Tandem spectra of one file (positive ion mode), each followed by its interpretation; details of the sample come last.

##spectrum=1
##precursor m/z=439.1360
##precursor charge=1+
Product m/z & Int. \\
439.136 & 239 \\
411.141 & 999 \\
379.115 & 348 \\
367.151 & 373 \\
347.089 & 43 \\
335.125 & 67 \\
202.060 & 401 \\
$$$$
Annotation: C22H24NaO8+; most likely C22H24O8 as [M+Na]+. No structure assigned. RT 299 s.
Peak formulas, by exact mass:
- 202.060 C10H11NaO3+•
- 347.089 C19H16NaO5+ (C3H8O3 lost)
- 367.151 C20H24NaO5+ (C2O3 lost)
- 379.115 C20H20NaO6+ (C2H4O2 lost)
- 411.141 C21H24NaO7+ (CO lost)
- 439.136 C22H24NaO8+ (precursor)

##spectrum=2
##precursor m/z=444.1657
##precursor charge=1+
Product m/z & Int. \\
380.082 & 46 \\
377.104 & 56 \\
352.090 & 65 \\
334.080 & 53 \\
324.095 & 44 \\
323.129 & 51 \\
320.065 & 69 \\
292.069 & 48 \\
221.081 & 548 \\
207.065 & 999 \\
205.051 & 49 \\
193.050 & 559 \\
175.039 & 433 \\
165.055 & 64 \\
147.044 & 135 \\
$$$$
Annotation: Tentative composition C23H26NO8+. This ion alone may not settle the call. RT 300 s.
Peak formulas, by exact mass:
- 147.044 C9H7O2+
- 165.055 C9H9O3+
- 175.039 C10H7O3+
- 193.050 C10H9O4+
- 205.051 C11H9O4+
- 207.065 C11H11O4+
- 221.081 C12H13O4+
- 323.129 C20H19O4+
- 377.104 C22H17O6+ (CH9NO2 lost)

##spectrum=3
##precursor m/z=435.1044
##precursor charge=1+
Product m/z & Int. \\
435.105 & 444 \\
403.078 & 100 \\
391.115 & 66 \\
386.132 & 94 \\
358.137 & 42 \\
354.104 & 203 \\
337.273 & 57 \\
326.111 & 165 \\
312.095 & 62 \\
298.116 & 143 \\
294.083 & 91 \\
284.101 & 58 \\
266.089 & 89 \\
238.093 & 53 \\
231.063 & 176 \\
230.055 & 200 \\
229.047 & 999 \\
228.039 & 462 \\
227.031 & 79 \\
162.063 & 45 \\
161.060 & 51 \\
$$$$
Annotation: The ion is C22H20NaO8+. This scan alone may not settle the call. RT 301 s.
Peak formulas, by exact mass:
- 161.060 C10H9O2+
- 228.039 C11H9NaO4+•
- 229.047 C11H10NaO4+
- 230.055 C11H11NaO4+•
- 231.063 C11H12NaO4+
- 391.115 C21H20NaO6+ (CO2 lost)
- 435.105 C22H20NaO8+ (precursor)

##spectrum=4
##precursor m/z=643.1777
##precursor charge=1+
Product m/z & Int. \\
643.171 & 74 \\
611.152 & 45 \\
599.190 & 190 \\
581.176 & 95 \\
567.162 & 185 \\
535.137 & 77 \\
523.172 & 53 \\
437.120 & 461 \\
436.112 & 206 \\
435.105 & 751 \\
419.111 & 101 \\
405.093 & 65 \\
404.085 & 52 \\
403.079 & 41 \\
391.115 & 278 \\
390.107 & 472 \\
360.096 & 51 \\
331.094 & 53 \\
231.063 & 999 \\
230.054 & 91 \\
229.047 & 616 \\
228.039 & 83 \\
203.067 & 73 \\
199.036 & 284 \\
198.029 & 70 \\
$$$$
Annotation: C33H32NaO12+; most likely C33H32O12 as [M+Na]+. No structure assigned. RT 301 s.
Peak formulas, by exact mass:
- 199.036 C10H8NaO3+
- 229.047 C11H10NaO4+
- 231.063 C11H12NaO4+
- 331.094 C19H16NaO4+
- 390.107 C21H19NaO6+•
- 391.115 C21H20NaO6+
- 403.079 C21H16NaO7+
- 419.111 C22H20NaO7+
- 435.105 C22H20NaO8+
- 535.137 C30H24NaO8+
- 599.190 C32H32NaO10+ (CO2 lost)
- 611.152 C32H28NaO11+ (CH4O lost)

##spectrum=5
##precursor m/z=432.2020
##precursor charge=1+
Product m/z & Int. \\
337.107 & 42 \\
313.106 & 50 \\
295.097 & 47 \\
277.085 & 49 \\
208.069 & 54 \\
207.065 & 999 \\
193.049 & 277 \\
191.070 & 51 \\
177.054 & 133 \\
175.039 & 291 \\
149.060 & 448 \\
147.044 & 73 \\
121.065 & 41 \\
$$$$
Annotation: C23H30NO7+; most likely C23H26O7 as [M+NH4]+. No structure assigned. RT 301 s.
Peak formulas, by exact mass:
- 121.065 C8H9O+
- 147.044 C9H7O2+
- 149.060 C9H9O2+
- 175.039 C10H7O3+
- 177.054 C10H9O3+
- 191.070 C11H11O3+
- 193.049 C10H9O4+
- 207.065 C11H11O4+
- 337.107 C20H17O5+ (C3H13NO2 lost)

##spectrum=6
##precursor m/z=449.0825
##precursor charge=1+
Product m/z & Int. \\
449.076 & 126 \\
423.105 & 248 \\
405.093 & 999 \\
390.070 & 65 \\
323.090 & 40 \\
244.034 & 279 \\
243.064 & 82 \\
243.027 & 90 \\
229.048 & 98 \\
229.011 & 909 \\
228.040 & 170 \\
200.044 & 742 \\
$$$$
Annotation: Losses from the precursor: CO2 to 405.093. Candidate ion formulas, none certain: C16H23ClNaO11+ 0.08. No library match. RT 302 s.

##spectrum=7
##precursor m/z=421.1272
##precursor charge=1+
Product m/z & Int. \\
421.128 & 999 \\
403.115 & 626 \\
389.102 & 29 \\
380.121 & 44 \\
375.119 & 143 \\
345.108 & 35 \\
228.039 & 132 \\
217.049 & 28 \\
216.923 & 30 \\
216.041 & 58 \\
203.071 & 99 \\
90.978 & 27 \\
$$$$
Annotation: Tentative composition C22H22NaO7+. This scan alone may not settle the call. RT 303 s.
Peak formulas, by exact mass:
- 203.071 C12H11O3+
- 217.049 C12H9O4+
- 228.039 C11H9NaO4+•
- 403.115 C22H20NaO6+ (H2O lost)
- 421.128 C22H22NaO7+ (precursor)

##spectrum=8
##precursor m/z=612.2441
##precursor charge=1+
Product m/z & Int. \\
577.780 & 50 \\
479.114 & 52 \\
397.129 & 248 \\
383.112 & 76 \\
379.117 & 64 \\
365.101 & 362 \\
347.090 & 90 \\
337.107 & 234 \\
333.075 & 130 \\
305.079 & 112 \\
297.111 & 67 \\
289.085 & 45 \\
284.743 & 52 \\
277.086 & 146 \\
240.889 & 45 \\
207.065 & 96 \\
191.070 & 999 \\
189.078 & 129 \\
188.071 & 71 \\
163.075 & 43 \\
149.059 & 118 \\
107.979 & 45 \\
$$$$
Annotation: C32H38NO11+; most likely C32H34O11 as [M+NH4]+. No structure assigned. This ion alone may not settle the call. RT 304 s.
Peak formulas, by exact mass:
- 149.059 C9H9O2+
- 163.075 C10H11O2+
- 188.071 C11H10NO2+
- 189.078 C11H11NO2+•
- 191.070 C11H11O3+
- 277.086 C18H13O3+
- 337.107 C20H17O5+
- 379.117 C22H19O6+
- 397.129 C22H21O7+

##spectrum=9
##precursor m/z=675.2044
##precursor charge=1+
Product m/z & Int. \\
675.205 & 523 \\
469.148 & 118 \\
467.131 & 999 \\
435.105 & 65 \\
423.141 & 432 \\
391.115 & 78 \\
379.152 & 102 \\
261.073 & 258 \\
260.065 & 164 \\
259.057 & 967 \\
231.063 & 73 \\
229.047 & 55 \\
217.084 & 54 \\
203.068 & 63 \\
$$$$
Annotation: C34H36NaO13+; most likely C34H36O13 as [M+Na]+. No structure assigned. RT 305 s.
Peak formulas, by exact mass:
- 203.068 C10H12NaO3+
- 217.084 C11H14NaO3+
- 229.047 C11H10NaO4+
- 231.063 C11H12NaO4+
- 259.057 C12H12NaO5+
- 260.065 C12H13NaO5+•
- 261.073 C12H14NaO5+
- 379.152 C21H24NaO5+
- 391.115 C21H20NaO6+
- 423.141 C22H24NaO7+
- 435.105 C22H20NaO8+
- 467.131 C23H24NaO9+
- 469.148 C23H26NaO9+
- 675.205 C34H36NaO13+ (precursor)

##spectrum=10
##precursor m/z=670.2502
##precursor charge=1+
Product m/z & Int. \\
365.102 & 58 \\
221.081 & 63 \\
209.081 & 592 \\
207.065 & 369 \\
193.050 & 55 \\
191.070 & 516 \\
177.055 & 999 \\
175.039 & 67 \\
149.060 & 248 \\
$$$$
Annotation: C34H40NO13+; most likely C34H36O13 as [M+NH4]+. No structure assigned. RT 305 s.
Peak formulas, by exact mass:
- 149.060 C9H9O2+
- 175.039 C10H7O3+
- 177.055 C10H9O3+
- 191.070 C11H11O3+
- 193.050 C10H9O4+
- 207.065 C11H11O4+
- 209.081 C11H13O4+
- 221.081 C12H13O4+
- 365.102 C21H17O6+

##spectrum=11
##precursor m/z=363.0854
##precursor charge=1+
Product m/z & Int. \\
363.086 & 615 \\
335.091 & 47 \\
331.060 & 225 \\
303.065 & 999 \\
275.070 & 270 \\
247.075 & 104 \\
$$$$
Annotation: Tentative composition C21H15O6+. RT 307 s.
Peak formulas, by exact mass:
- 247.075 C17H11O2+
- 303.065 C19H11O4+ (C2H4O2 lost)
- 335.091 C20H15O5+ (CO lost)
- 363.086 C21H15O6+ (precursor)

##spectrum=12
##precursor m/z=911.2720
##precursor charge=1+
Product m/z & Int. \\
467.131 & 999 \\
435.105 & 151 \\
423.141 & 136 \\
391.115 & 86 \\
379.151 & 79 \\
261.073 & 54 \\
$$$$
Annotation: Tentative composition C46H48NaO18+. RT 308 s.
Peak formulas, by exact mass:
- 261.073 C12H14NaO5+
- 435.105 C22H20NaO8+
- 467.131 C23H24NaO9+

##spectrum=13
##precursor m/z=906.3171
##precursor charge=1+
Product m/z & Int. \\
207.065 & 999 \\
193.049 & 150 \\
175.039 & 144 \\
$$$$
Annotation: Tentative composition C46H52NO18+. This ion alone may not settle the call. RT 308 s.
Peak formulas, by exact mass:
- 175.039 C10H7O3+
- 193.049 C10H9O4+
- 207.065 C11H11O4+

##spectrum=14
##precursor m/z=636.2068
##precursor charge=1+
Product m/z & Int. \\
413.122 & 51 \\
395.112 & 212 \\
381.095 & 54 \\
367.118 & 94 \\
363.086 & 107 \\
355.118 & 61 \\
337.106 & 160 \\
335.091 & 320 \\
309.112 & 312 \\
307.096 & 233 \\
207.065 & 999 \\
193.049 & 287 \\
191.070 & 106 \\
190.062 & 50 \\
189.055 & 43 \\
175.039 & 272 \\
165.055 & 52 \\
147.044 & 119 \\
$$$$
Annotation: Tentative composition C33H34NO12+. RT 308 s.
Peak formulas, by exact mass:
- 147.044 C9H7O2+
- 165.055 C9H9O3+
- 175.039 C10H7O3+
- 189.055 C11H9O3+
- 191.070 C11H11O3+
- 193.049 C10H9O4+
- 207.065 C11H11O4+
- 307.096 C19H15O4+
- 335.091 C20H15O5+
- 355.118 C20H19O6+
- 363.086 C21H15O6+
- 367.118 C21H19O6+
- 395.112 C22H19O7+

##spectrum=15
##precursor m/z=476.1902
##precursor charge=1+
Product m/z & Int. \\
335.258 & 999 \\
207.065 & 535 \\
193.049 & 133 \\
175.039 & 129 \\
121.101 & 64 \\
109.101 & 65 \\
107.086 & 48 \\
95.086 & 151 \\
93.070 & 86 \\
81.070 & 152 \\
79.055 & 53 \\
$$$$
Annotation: Small ions: 121.101 C9H13+, 109.101 C8H13+, 95.086 C7H11+, 93.070 C7H9+, 81.070 C6H9+, 79.055 C6H7+. No formula scored well. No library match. RT 308 s.

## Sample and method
Source: Stachytarpheta cayennensis
Mass spectrometer: Q Exactive
Extract: methanol-water (4:1)
Method: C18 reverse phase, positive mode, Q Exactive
Latitude and longitude as deposited: 21.63 N, 158.04 W
Material: plant
Title: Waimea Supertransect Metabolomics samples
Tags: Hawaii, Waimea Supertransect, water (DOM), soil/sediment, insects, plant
